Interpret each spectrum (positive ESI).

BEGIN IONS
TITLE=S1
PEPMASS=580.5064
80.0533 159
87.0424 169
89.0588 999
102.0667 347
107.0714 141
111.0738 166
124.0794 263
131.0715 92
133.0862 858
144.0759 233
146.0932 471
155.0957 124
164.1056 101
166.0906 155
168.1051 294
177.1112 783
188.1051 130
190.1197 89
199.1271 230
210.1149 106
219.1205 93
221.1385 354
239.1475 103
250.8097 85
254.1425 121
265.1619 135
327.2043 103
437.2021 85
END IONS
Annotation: Low-mass fragments fit 144.0759 C5H10N3O2+, 89.0588 C4H9O2+. RT 257 s.

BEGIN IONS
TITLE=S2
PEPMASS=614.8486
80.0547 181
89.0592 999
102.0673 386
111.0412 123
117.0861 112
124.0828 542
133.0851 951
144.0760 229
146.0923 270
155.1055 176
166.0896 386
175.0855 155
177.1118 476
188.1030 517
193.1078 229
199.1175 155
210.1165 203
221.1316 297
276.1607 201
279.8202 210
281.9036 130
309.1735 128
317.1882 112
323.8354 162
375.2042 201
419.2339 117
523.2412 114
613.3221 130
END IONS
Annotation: Low-mass fragments fit 144.0760 C5H10N3O2+, 89.0592 C4H9O2+. RT 258 s.

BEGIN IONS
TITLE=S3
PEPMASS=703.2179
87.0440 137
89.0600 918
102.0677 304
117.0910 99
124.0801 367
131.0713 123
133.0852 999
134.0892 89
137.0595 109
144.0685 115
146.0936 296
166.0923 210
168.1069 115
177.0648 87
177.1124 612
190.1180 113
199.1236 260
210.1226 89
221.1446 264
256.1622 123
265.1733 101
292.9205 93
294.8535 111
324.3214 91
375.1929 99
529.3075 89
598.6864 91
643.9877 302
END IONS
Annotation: Low-mass fragments fit 89.0600 C4H9O2+, 87.0440 C4H7O2+. RT 257 s.

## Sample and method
Organism or sample type: Homo sapiens
Acquired on: impact
Study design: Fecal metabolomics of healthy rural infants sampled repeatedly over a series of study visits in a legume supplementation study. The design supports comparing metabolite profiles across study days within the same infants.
Run details: time: day 24; extract: ethanol-water (9:1); material: feces; method: C18 reverse phase, ESI positive, Maxis Impact HD; clinical group: healthy
Dataset: Malawi Legume Study
Tags: Stool, metabolomics
